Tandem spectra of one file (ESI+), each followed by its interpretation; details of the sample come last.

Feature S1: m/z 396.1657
MEDIUM, 4 to 15% at m/z 352.136; 276.126; 263.024; 244.094; 235.117; 234.988; 215.021; 189.077; 177.053; 173.082; 145.027 [C9H5O2+]; 144.082; 127.039 [C6H7O3+]; 120.078.
STRONG, 15 to 50% at m/z 216.104; 190.084.
VERY STRONG, over 50% at m/z 396.167 [C19H26NO8+ precursor]; 234.112 [C13H16NO3+ (loss of C6H10O5)].
Result: Ion C19H26NO8+, likely [M+H]+ of C19H25NO8; structure open. A better scan would help confirm this. (p = 0.72). Eluted at 1.5 min.

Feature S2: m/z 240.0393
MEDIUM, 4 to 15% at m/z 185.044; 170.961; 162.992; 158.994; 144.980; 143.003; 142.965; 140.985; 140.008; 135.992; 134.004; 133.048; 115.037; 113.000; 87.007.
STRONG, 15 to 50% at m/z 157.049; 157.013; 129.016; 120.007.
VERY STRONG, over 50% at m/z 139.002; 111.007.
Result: Low-mass fragments fit 87.007 C3H3O3+. Eluted at 0.9 min.

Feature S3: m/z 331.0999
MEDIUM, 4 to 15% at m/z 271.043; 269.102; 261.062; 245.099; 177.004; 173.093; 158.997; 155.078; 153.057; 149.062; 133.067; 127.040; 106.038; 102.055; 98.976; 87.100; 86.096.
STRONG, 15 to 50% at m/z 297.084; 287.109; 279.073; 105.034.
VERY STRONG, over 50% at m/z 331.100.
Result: Neutral losses: CO2 to 287.109, C3H2O3 to 245.099. Low-mass fragments fit 102.055 C4H8NO2+, 86.096 C5H12N+. Eluted at 1.1 min.

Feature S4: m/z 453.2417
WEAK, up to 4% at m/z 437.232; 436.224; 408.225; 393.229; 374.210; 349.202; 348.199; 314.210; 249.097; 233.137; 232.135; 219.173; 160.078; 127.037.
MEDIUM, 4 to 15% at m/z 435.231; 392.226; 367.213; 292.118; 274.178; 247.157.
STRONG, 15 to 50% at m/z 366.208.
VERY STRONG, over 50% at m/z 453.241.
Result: Neutral losses: H2O to 435.231. Tentative formulas, best first: C25H34N4O2P+ (score 0.09, explains 68%). Eluted at 1.4 min.

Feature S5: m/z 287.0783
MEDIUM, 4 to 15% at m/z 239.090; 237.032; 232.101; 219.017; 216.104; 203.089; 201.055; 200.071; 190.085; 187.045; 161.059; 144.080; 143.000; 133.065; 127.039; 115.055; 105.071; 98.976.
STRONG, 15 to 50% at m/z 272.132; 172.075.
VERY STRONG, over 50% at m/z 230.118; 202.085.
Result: Low-mass fragments fit 144.080 C10H10N+, 127.039 C6H7O3+. Eluted at 2.2 min.

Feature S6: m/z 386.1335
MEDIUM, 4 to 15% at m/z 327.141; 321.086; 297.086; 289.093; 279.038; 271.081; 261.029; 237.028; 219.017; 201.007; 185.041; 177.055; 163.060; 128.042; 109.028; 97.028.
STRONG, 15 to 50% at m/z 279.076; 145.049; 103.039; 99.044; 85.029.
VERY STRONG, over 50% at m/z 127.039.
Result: Low-mass fragments fit 163.060 C6H11O5+, 145.049 C6H9O4+, 127.039 C6H7O3+, 109.028 C6H5O2+, 103.039 C4H7O3+, 99.044 C5H7O2+, 97.028 C5H5O2+. Eluted at 2.1 min.

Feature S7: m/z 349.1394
MEDIUM, 4 to 15% at m/z 240.038 [C9H8N2O6+•]; 173.010; 153.012; 139.005; 132.081 [C9H10N+].
STRONG, 15 to 50% at m/z 332.112 [C17H18NO6+ (loss of NH3)]; 258.112 [C15H16NO3+ (loss of C2H5NO3)]; 229.097 [C13H13N2O2+ (loss of C4H8O4)]; 203.020; 183.091 [C12H11N2+ (loss of C5H10O6)]; 177.007; 170.059 [C11H8NO+ (loss of C6H13NO5)]; 168.080 [C12H10N+ (loss of C5H11NO6)]; 166.002; 157.025; 156.080 [C11H10N+ (loss of C6H11NO6)]; 144.082; 143.009 [C4H3N2O4+]; 130.065 [C9H8N+]; 120.007.
VERY STRONG, over 50% at m/z 188.071 [C11H10NO2+ (loss of C6H11NO4)]; 146.060 [C9H8NO+].
Result: Ion C17H21N2O6+, likely [M+H]+ of C17H20N2O6; structure open. (p = 0.74). Eluted at 0.9 min.

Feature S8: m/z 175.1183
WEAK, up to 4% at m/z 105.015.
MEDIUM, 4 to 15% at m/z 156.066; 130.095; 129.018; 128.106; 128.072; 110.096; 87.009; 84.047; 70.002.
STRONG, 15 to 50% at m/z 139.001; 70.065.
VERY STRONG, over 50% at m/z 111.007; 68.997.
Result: Tentative composition C6H15N4O2+. A better scan would help confirm this. Some main peaks are unassigned, so the spectrum may be mixed. Eluted at 0.3 min.

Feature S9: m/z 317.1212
MEDIUM, 4 to 15% at m/z 277.128 [C12H21O7+ (loss of HNaO)]; 223.038; 205.028; 203.054 [C8H11O6+ (loss of C4H11NaO2)]; 185.042 [C6H10NaO5+ (loss of C6H12O3)]; 171.017; 155.068 [C6H12NaO3+ (loss of C6H10O5)]; 149.060 [C9H9O2+ (loss of C3H13NaO6)]; 123.045; 106.037; 98.975; 95.049 [C6H7O+].
STRONG, 15 to 50% at m/z 317.121 [C12H22NaO8+ precursor].
VERY STRONG, over 50% at m/z 105.034 [C7H5O+].
Result: Ion C12H22NaO8+, likely [M+Na]+ of C12H22O8; structure open. A better scan would help confirm this. (p = 0.89). Eluted at 1.8 min.

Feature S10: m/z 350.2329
WEAK, up to 4% at m/z 335.206; 333.228; 314.211 [C20H28NO2+ (loss of 2 H2O)]; 302.207; 301.203; 290.176; 287.186; 286.178; 274.179; 273.168; 247.157 [C15H21NO2+•]; 234.148 [C14H20NO2+ (loss of C6H12O2)]; 208.133 [C12H18NO2+ (loss of C8H14O2)]; 195.088; 194.117 [C11H16NO2+ (loss of C9H16O2)]; 170.062; 156.083; 151.111 [C10H15O+ (loss of C10H17NO3)]; 107.085 [C8H11+]; 105.034 [C7H5O+].
MEDIUM, 4 to 15% at m/z 332.222 [C20H30NO3+ (loss of H2O)].
VERY STRONG, over 50% at m/z 350.233 [C20H32NO4+ precursor].
Result: Ion C20H32NO4+, likely [M+H]+ of C20H31NO4; structure open. (p = 0.82). Eluted at 1.6 min.

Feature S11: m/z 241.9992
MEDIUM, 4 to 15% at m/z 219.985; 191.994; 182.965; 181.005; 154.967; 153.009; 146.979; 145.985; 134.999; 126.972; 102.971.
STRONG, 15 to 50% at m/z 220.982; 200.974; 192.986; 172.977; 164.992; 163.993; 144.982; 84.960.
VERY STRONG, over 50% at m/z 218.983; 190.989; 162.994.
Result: Likely inorganic or metal-containing ion. A better scan would help confirm this. (p = 0.78). Eluted at 0.2 min.

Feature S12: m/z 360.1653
WEAK, up to 4% at m/z 222.012; 207.061; 201.164; 189.006; 164.078; 163.045; 159.116; 127.038; 124.036; 98.975; 97.028; 85.031.
MEDIUM, 4 to 15% at m/z 240.031; 237.029; 219.020; 177.056; 147.044 [C9H7O2+]; 145.030; 132.053; 103.053 [C8H7+].
STRONG, 15 to 50% at m/z 163.076 [C10H11O2+ (loss of C6H15NO6)].
VERY STRONG, over 50% at m/z 131.049 [C9H7O+].
Result: Likely coniferin, COc1cc(C=CCO)ccc1OC1OC(CO)C(O)C(O)C1O or a close isomer (C16H22O8, [M+NH4]+). (p = 0.75). Eluted at 1.8 min.
Possible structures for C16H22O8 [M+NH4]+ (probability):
0.38 coniferin, COc1cc(C=CCO)ccc1OC1OC(CO)C(O)C(O)C1O
0.08 COc1cc(C=CCOC2OC(CO)C(O)C(O)C2O)ccc1O
0.54 other

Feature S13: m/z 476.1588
WEAK, up to 4% at m/z 277.191; 230.136; 177.056; 143.059; 134.067.
MEDIUM, 4 to 15% at m/z 194.089; 162.063; 105.070 [C8H9+].
STRONG, 15 to 50% at m/z 193.086 [C11H13O3+]; 133.065 [C9H9O+].
VERY STRONG, over 50% at m/z 161.060 [C10H9O2+].
Result: Tentative composition C20H30NO10S+. (p = 0.69). Eluted at 1.6 min.

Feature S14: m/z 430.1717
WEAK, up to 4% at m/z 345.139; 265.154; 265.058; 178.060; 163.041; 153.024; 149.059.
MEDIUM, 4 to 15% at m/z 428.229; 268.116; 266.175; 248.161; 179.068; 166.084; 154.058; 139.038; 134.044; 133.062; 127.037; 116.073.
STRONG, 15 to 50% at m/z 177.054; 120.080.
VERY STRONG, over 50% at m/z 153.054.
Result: Low-mass fragments fit 153.054 C8H9O3+, 120.080 C8H10N+. Eluted at 0.6 min.

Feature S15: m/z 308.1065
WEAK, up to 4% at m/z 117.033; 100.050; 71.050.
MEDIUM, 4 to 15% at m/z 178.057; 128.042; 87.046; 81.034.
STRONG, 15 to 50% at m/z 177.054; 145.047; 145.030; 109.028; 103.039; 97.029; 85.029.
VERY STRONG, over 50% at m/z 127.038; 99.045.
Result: Tentative composition C12H19O9+. The selected precursor is its M+1 isotope peak. (p = 0.84). Eluted at 2.0 min.

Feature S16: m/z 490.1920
MEDIUM, 4 to 15% at m/z 364.164; 346.154; 244.118 [C11H18NO5+]; 217.072; 211.097 [C11H15O4+]; 203.111; 199.060 [C9H11O5+]; 174.113 [C8H16NO3+]; 160.097 [C7H14NO3+]; 132.065 [C5H10NO3+]; 124.073; 116.034 [C4H6NO3+]; 109.027; 98.023 [C4H4NO2+].
STRONG, 15 to 50% at m/z 328.140 [C15H22NO7+ (loss of C6H10O5)]; 262.126; 220.118 [C9H18NO5+]; 184.098; 145.048; 142.085 [C7H12NO2+]; 127.038.
VERY STRONG, over 50% at m/z 202.107 [C9H16NO4+].
Result: Ion C21H32NO12+, likely [M+H]+ of C21H31NO12; structure open. (p = 0.76). Eluted at 2.2 min.
Possible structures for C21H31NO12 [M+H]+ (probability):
0.10 Cc1occc(=O)c1OC1OC(COC(=O)CCNC(=O)C(O)C(C)(C)CO)C(O)C(O)C1O (in silico)
0.90 other

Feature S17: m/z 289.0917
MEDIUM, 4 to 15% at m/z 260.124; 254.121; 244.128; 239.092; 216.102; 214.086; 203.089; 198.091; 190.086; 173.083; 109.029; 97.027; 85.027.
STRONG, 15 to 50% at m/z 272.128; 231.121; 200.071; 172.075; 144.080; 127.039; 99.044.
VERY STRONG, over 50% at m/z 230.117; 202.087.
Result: The ion is C12H17O8+. Another ion of the same compound would help confirm this. Some main peaks are unassigned, so the spectrum may be mixed. Eluted at 2.1 min.

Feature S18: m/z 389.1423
WEAK, up to 4% at m/z 371.132 [C15H24NaO9+ (loss of H2O)]; 329.121 [C13H22NaO8+ (loss of C2H4O2)]; 329.083 [C12H18NaO9+ (loss of C3H8O)]; 297.084; 287.073 [C10H16NaO8+ (loss of C5H10O2)]; 279.040; 261.066; 245.099 [C9H18NaO6+ (loss of C6H8O4)]; 201.008; 145.028 [C9H5O2+]; 109.029 [C6H5O2+]; 97.028 [C5H5O2+].
MEDIUM, 4 to 15% at m/z 327.141 [C14H24NaO7+ (loss of CH2O3)]; 321.085; 279.075; 237.028; 227.090 [C11H15O5+ (loss of C4H11NaO5)]; 219.018; 177.055 [C10H9O3+]; 127.039 [C6H7O3+].
STRONG, 15 to 50% at m/z 185.042 [C6H10NaO5+].
VERY STRONG, over 50% at m/z 389.142 [C15H26NaO10+ precursor].
Result: Ion C15H26NaO10+, likely [M+Na]+ of C15H26O10; structure open. (p = 0.74). Eluted at 2.1 min.

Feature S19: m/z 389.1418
WEAK, up to 4% at m/z 371.134; 355.187; 329.116; 329.080; 307.165; 219.020; 186.043; 178.059; 149.058 [C7H10NaO2+]; 146.032; 127.040.
MEDIUM, 4 to 15% at m/z 327.141 [C14H24NaO7+ (loss of CH2O3)]; 279.074; 245.100 [C9H18NaO6+ (loss of C6H8O4)]; 230.139; 227.091 [C11H15O5+ (loss of C4H11NaO5)]; 163.037 [C7H8NaO3+]; 117.032.
STRONG, 15 to 50% at m/z 185.042 [C6H10NaO5+]; 177.054 [C10H9O3+]; 145.028 [C9H5O2+].
VERY STRONG, over 50% at m/z 389.142 [C15H26NaO10+ precursor].
Result: Ion C15H26NaO10+, likely [M+Na]+ of C15H26O10; structure open. (p = 0.83). Eluted at 1.2 min.

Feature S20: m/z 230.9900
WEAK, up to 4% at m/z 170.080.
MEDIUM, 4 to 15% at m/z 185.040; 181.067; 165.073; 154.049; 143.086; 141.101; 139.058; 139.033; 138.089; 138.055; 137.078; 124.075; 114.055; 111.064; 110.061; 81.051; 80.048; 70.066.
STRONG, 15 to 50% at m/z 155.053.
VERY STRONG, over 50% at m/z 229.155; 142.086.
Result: The ion is C6H8KO7+. Another ion of the same compound would help confirm this. Some main peaks are unassigned, so the spectrum may be mixed. Eluted at 0.3 min.

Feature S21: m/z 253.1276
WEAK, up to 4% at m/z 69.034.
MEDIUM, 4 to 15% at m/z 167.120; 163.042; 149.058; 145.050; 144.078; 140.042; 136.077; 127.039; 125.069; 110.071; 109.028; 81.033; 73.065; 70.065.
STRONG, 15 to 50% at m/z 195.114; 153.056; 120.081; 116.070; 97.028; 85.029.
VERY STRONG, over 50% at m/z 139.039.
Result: Low-mass fragments fit 110.071 C5H8N3+, 85.029 C4H5O2+. Eluted at 0.4 min.

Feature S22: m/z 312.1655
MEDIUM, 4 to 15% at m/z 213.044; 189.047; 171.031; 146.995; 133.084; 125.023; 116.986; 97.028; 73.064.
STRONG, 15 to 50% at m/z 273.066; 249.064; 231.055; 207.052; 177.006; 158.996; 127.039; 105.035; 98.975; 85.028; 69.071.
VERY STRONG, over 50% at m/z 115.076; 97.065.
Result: Ion C12H26NO8+, likely [M+NH4]+ of C12H22O8; structure open. Eluted at 1.3 min.

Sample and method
Source given for the study: food metagenome
Mass spectrometer: maXis
Preparation in this study: Standard ethanol extraction; C18 reversed-phase UHPLC; Bruker maXis Impact QTOF, positive polarity data-dependent LC-MS/MS.
Study design: Global FoodOmics survey of fruit and vegetable metabolomes from many different foods, extracted with ethanol and profiled by untargeted LC-MS/MS. Each food item is a separate sample, with blanks and a standard mix as controls.
This injection: method: dilution 1x; material: polluted orange inner piece (proximal to pollution on outer skin); extract: ethanol; treatment: raw
Dataset: GFOP - Food - Plate16 fruit/veg
Accession: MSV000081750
